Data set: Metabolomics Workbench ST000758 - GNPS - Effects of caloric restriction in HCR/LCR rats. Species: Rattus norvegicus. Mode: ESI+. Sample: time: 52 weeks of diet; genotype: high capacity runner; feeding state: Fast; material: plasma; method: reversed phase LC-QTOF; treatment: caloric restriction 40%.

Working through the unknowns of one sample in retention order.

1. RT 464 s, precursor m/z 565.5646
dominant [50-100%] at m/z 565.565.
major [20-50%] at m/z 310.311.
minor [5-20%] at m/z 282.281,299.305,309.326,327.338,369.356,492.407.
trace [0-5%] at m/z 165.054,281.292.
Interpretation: Main product ions: 327.338 C20H43N2O+, 310.311 C20H40NO+, 309.326 C20H41N2+, 299.305 C18H39N2O+, 282.281 C18H36NO+. Ion formula probably C36H73N2O2+.
Structure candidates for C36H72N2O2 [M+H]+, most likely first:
- 40% N-[2-(hexadecanoylamino)ethyl]octadecanamide, CCCCCCCCCCCCCCCCCC(=O)NCCNC(=O)CCCCCCCCCCCCCCC
- 15% N-[4-(hexadecanoylamino)butyl]hexadecanamide, CCCCCCCCCCCCCCCC(=O)NCCCCNC(=O)CCCCCCCCCCCCCCC
- 45% not listed

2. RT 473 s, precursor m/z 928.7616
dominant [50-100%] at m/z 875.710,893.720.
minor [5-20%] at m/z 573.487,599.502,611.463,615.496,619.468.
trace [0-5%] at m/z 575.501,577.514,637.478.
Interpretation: Ion formula probably C57H102NO8+.

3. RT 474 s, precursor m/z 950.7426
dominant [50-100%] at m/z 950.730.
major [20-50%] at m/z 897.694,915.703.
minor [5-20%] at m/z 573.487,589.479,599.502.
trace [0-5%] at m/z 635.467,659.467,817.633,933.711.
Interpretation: Ion formula probably C57H101NNaO8+. Another ion of the same compound would help confirm this.

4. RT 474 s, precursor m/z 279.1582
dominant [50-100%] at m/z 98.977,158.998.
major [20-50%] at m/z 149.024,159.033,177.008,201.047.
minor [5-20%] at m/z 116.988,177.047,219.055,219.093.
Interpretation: Probably not a sample metabolite as such: calcium adduct ion, CaC10H27N2O4+.

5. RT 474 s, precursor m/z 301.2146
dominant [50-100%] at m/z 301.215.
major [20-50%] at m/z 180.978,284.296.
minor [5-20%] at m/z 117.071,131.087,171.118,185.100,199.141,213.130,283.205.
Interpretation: Peaks explained: 283.205 C20H27O+, 213.130 C15H17O+, 131.087 C10H11+, 117.071 C9H9+. The ion is C20H29O2+.

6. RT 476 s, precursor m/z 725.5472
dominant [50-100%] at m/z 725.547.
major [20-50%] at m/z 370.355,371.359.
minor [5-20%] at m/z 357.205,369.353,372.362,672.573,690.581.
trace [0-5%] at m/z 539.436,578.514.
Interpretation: Ion formula probably C47H74NaO4+.
Structure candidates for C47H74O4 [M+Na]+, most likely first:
- 36% CCCCCC(O)C=CC1C(=O)C=CC1CC=CCCCC(=O)OC1CCC2(C)C(=CCC3C2CCC2(C)C(C(C)CCCC(C)C)CCC32)C1
- 64% not listed

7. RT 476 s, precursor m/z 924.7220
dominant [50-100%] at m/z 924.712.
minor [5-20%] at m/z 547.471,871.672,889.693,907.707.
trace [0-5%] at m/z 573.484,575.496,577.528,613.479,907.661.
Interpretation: Mass differences fit NH3 to 907.707, H2O + NH3 to 889.693.

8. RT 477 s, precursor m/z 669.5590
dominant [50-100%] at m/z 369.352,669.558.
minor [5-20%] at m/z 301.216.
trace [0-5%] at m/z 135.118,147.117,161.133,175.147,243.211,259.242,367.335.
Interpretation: [M+H]+ of C47H72O2; a weak lead is CC(C=CC1=C(C)CCCC1(C)C)=CC=CC(C)=CC(=O)OC1CCC2(C)C(=CCC3C2CCC2(C)C(C(C)CCCC(C)C)CCC32)C1 or something close to it.
Structure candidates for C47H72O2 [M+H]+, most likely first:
- 21% CC(C=CC1=C(C)CCCC1(C)C)=CC=CC(C)=CC(=O)OC1CCC2(C)C(=CCC3C2CCC2(C)C(C(C)CCCC(C)C)CCC32)C1
- 11% CC(C=CC1=C(C)CCCC1(C)C)=CC=CC(C)=CC(=O)OC1CCC2(C)C(=CCC3C4CC(C(C)CCCC(C)C)CC4(C)CCC32)C1
- 68% not listed

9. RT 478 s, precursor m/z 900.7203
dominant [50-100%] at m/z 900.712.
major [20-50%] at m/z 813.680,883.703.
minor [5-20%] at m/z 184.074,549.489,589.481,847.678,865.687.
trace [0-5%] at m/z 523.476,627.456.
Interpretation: Mass differences fit NH3 to 883.703, H2O + NH3 to 865.687.

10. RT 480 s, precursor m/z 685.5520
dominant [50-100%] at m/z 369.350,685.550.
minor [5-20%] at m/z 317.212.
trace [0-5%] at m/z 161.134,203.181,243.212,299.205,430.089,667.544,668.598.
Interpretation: Main product ions: 369.350 C27H45+, 317.212 C20H29O3+. Ion formula probably C47H73O3+.
Structure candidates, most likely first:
- 12% CCCCCC(O)C=CC1C(=O)C=CC1CC=CCCCC(=O)OC1CCC2(C)C(=CCC3C2CCC2(C)C(C(C)CCCC(C)C)CCC32)C1 as [M+H-H2O]+
- 5% CCCCCC=CC=C1C(=O)C=CC1CC=CCCCC(=O)OC1CCC2(C)C(=CCC3C2CCC2(C)C(C(C)CCCC(C)C)CCC32)C1 as [M+H]+ (in silico)
- 5% CCCCCC(O)C=CC1C(O)CC(=O)C1CC=CCCCC(=O)OC1CCC2(C)C(=CCC3C2CCC2(C)C(C(C)CCCC(C)C)CCC32)C1 as [M+H-2H2O]+
- 78% not listed

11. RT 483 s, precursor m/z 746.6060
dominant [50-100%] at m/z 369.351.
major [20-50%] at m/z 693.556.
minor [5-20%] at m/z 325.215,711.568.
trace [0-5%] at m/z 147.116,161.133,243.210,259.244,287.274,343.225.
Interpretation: Peaks explained: 693.556 C49H73O2+, 369.351 C27H45+, 325.215 C22H29O2+. Likely the lipid CE 22:6;O2 (C49H76O4, [M+NH4]+).

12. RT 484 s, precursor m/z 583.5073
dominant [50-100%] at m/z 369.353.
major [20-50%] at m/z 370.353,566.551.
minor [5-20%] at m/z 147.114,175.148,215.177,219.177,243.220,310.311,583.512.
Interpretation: Main product ions: 369.353 C27H45+, 219.177 C15H23O+, 175.148 C13H19+. Ion formula probably C39H67O3+.
Structure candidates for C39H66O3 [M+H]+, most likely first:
- 8% CC(C)CCCC(C)C1CCC2C3CC=C4CC(OC(=O)CCCCCCCCCCC=O)CCC4(C)C3CCC12C (in silico)
- 4% CCCCCCCCCC(=O)CC(=O)OC1CCC2(C)C(=CCC3C2CCC2(C)C(CCCCCCCC)CCC32)C1 (in silico)
- 88% not listed

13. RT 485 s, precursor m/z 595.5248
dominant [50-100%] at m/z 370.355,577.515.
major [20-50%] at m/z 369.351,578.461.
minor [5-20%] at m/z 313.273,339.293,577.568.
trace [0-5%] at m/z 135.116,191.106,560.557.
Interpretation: Fragment formulas: 339.293 C21H39O3+, 313.273 C19H37O3+, 135.116 C10H15+. Ion formula probably C37H71O5+. Some main peaks are unassigned, so the spectrum may be mixed.

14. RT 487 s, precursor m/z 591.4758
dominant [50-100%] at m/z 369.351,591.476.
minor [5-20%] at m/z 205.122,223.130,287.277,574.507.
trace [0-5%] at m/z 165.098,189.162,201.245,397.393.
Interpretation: [M+H]+ of C40H62O3; a weak lead is Cc1ccc(OCCCCCC(=O)OC2CCC3(C)C(=CCC4C3CCC3(C)C(C(C)CCCC(C)C)CCC43)C2)cc1 or something close to it. Likely class: Steroids and steroid derivatives. A better scan would help confirm this.
Structure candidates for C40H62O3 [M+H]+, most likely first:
- 20% Cc1ccc(OCCCCCC(=O)OC2CCC3(C)C(=CCC4C3CCC3(C)C(C(C)CCCC(C)C)CCC43)C2)cc1
- 18% CCCCCCOc1ccc(C(=O)OC2CCC3(C)C(=CCC4C3CCC3(C)C(C(C)CCCC(C)C)CCC43)C2)cc1
- 7% CCCCCCCCC1CCC2C3CC=C4CC(OC(=O)Oc5ccc(CCCCCC)cc5)CCC4(C)C3CCC12C
- 5% CCCCCCOc1ccccc1C(=O)OC1CCC2(C)C(=CCC3C2CCC2(C)C(C(C)CCCC(C)C)CCC32)C1
- 50% not listed

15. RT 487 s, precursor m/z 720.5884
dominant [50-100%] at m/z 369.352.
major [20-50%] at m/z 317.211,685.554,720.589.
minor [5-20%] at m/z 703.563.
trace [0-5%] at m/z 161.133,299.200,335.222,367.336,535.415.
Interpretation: Assigned ions: 703.563 C47H75O4+, 685.554 C47H73O3+, 369.352 C27H45+, 317.211 C20H29O3+. Tentatively CCCCCC(O)C=CC1C(=O)C=CC1CC=CCCCC(=O)OC1CCC2(C)C(=CCC3C2CCC2(C)C(C(C)CCCC(C)C)CCC32)C1 (C47H74O4, [M+NH4]+).
Structure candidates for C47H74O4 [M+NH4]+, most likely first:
- 60% CCCCCC(O)C=CC1C(=O)C=CC1CC=CCCCC(=O)OC1CCC2(C)C(=CCC3C2CCC2(C)C(C(C)CCCC(C)C)CCC32)C1
- 40% not listed

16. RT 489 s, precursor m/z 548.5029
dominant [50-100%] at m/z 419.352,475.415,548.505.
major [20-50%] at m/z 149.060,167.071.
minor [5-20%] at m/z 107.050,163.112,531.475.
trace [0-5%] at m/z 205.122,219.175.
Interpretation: Fragments: 531.475 C35H63O3+, 475.415 C31H55O3+, 419.352 C27H47O3+, 167.071 C9H11O3+, 149.060 C9H9O2+, 107.050 C7H7O+. [M+NH4]+ of C35H62O3; probably Irganox 1076, CCCCCCCCCCCCCCCCCCOC(=O)CCc1cc(C(C)(C)C)c(O)c(C(C)(C)C)c1 or a near isomer. Likely class: Fatty Acyls.
Structure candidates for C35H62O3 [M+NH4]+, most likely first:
- 41% Irganox 1076, CCCCCCCCCCCCCCCCCCOC(=O)CCc1cc(C(C)(C)C)c(O)c(C(C)(C)C)c1
- 59% not listed

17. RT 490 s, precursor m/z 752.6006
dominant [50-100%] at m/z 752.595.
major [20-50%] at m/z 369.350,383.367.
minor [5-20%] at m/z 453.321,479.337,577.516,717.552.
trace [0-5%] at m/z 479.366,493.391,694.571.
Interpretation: Formula candidates: C44H82NO8+ (88% of fragment height).

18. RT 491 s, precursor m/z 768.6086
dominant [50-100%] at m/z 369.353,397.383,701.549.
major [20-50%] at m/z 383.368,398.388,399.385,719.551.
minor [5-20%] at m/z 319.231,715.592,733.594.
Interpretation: Main product ions: 715.592 C45H79O6+, 701.549 C47H73O4+, 399.385 C25H51O3+, 397.383 C29H49+, 383.368 C28H47+, 369.353 C27H45+. Ion formula probably C48H82NO6+.

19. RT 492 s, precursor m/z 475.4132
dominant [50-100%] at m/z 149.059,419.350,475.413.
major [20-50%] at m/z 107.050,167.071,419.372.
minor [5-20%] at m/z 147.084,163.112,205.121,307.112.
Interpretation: Fragments: 419.350 C27H47O3+, 167.071 C9H11O3+, 149.059 C9H9O2+. [M+H]+ of C31H54O3; a weak lead is octadecyl 3-(3-tert-butyl-4-hydroxyphenyl)propanoate, CCCCCCCCCCCCCCCCCCOC(=O)CCc1ccc(O)c(C(C)(C)C)c1 or something close to it.
Structure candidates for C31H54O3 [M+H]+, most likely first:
- 58% octadecyl 3-(3-tert-butyl-4-hydroxyphenyl)propanoate, CCCCCCCCCCCCCCCCCCOC(=O)CCc1ccc(O)c(C(C)(C)C)c1
- 6% tetradecyl 3-(3,5-ditert-butyl-4-hydroxyphenyl)propanoate, CCCCCCCCCCCCCCOC(=O)CCc1cc(C(C)(C)C)c(O)c(C(C)(C)C)c1
- 4% octadecan-2-yl 3-(3-tert-butyl-4-hydroxyphenyl)propanoate, CCCCCCCCCCCCCCCCC(C)OC(=O)CCc1ccc(O)c(C(C)(C)C)c1
- 4% octadecyl 3-(2-tert-butyl-4-hydroxyphenyl)propanoate, CCCCCCCCCCCCCCCCCCOC(=O)CCc1ccc(O)cc1C(C)(C)C
- 28% not listed

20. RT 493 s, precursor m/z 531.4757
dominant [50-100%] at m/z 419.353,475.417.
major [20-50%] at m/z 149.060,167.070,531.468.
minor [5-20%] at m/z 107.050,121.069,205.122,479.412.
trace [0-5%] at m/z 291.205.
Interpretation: Fragment formulas: 475.417 C31H55O3+, 419.353 C27H47O3+. [M+H]+ of C35H62O3; probably Irganox 1076, CCCCCCCCCCCCCCCCCCOC(=O)CCc1cc(C(C)(C)C)c(O)c(C(C)(C)C)c1 or a near isomer.
Structure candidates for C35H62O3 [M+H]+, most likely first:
- 76% Irganox 1076, CCCCCCCCCCCCCCCCCCOC(=O)CCc1cc(C(C)(C)C)c(O)c(C(C)(C)C)c1
- 24% not listed

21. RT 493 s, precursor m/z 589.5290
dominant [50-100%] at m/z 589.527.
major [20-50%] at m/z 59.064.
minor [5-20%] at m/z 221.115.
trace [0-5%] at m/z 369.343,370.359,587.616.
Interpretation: The ion is C37H69N2O3+. Another ion of the same compound would help confirm this.

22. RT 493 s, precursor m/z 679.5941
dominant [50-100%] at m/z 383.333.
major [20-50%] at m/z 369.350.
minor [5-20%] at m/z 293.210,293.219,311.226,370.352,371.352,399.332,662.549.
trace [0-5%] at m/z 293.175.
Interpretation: The ion is C41H79N2O5+. Another ion of the same compound would help confirm this.

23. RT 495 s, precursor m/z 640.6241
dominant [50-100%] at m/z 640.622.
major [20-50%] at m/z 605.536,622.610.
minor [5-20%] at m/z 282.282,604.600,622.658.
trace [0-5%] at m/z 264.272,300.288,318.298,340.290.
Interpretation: Fragments: 622.610 C40H80NO3+, 604.600 C40H78NO2+, 282.282 C18H36NO+. Tentatively the lipid Cer 40:0;O3 (C40H81NO4, [M+H]+).

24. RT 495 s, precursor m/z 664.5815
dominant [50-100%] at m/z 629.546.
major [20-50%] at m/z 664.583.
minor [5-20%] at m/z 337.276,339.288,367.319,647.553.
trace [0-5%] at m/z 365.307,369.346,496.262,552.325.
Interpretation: The ion is C41H78NO5+. A better scan would help confirm this.

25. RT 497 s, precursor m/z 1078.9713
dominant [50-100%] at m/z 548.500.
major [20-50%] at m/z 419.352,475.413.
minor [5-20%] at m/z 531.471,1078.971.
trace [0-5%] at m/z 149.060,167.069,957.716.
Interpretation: Ion formula probably C70H128NO6+. Another ion of the same compound would help confirm this. Some main peaks are unassigned, so the spectrum may be mixed.

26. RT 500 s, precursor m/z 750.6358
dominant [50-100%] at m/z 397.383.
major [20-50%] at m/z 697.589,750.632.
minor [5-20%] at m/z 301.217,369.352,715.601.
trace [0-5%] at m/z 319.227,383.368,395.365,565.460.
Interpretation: Formula candidates: C49H84NO4+ (97% of fragment height). Mass differences fit H2O + NH3 to 715.601.

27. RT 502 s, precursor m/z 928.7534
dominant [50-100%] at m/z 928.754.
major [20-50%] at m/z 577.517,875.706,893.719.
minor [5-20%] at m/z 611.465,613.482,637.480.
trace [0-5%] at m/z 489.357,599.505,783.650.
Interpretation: Fragments: 893.719 C57H97O7+, 613.482 C39H65O5+, 611.465 C39H63O5+, 577.517 C37H69O4+. Ion formula probably C57H102NO8+.

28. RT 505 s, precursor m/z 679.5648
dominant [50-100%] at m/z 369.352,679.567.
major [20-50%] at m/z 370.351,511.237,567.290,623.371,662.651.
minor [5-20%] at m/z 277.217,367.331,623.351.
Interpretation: Ion formula probably C45H75O4+. Another ion of the same compound would help confirm this.

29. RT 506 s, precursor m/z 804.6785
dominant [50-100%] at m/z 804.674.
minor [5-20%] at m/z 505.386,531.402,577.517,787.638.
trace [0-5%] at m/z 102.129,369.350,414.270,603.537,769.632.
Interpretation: Small ions: 102.129 C6H16N+.

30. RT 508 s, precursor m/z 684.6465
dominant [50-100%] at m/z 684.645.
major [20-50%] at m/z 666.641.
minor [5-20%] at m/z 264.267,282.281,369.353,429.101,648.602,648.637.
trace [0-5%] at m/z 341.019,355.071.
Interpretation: Fragment formulas: 666.641 C42H84NO4+, 648.637 C42H82NO3+, 369.353 C27H45+, 282.281 C18H36NO+. Tentatively the lipid Cer 42:0;O4 (C42H85NO5, [M+H]+).

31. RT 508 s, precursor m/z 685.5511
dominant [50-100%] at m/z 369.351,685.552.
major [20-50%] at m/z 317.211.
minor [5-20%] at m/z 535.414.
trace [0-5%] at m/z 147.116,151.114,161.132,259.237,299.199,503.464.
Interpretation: Fragments: 369.351 C27H45+, 317.211 C20H29O3+. Ion formula probably C47H73O3+.
Structure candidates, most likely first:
- 12% CCCCCC(O)C=CC1C(=O)C=CC1CC=CCCCC(=O)OC1CCC2(C)C(=CCC3C2CCC2(C)C(C(C)CCCC(C)C)CCC32)C1 as [M+H-H2O]+
- 5% CCCCCC=CC=C1C(=O)C=CC1CC=CCCCC(=O)OC1CCC2(C)C(=CCC3C2CCC2(C)C(C(C)CCCC(C)C)CCC32)C1 as [M+H]+ (in silico)
- 5% CCCCCC(O)C=CC1C(O)CC(=O)C1CC=CCCCC(=O)OC1CCC2(C)C(=CCC3C2CCC2(C)C(C(C)CCCC(C)C)CCC32)C1 as [M+H-2H2O]+
- 78% not listed

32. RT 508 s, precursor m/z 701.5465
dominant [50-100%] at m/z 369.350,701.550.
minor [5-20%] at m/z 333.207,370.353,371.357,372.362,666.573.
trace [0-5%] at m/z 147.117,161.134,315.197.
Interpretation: Peaks explained: 369.350 C27H45+, 333.207 C20H29O4+, 315.197 C20H27O3+, 161.134 C12H17+. Ion formula probably C47H73O4+.
Structure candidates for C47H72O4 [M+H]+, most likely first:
- 8% CCCCC1CCC(c2ccc(OC(=O)CCC(=O)OC3CCC4(C)C(=CCC5C4CCC4(C)C(C(C)CCCC(C)C)CCC54)C3)cc2)CC1
- 7% CC(C)CCCC(C)C1CCC2C3CC=C4CC(OC(=O)CCCC=CCC5C=CC(=O)C5=CC=CCCCCCO)CCC4(C)C3CCC12C (in silico)
- 85% not listed

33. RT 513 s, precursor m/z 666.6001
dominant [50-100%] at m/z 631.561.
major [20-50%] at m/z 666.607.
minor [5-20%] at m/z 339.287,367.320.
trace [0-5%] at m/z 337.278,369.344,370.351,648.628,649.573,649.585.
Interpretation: Main product ions: 367.320 C23H43O3+, 339.287 C21H39O3+. The ion is C41H80NO5+.

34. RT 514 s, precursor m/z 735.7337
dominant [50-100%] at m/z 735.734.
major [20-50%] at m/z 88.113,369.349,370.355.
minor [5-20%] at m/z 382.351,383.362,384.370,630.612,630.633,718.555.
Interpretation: Formula candidates: C47H95N2O3+ (71% of fragment height). Small ions: 88.113 C5H14N+.
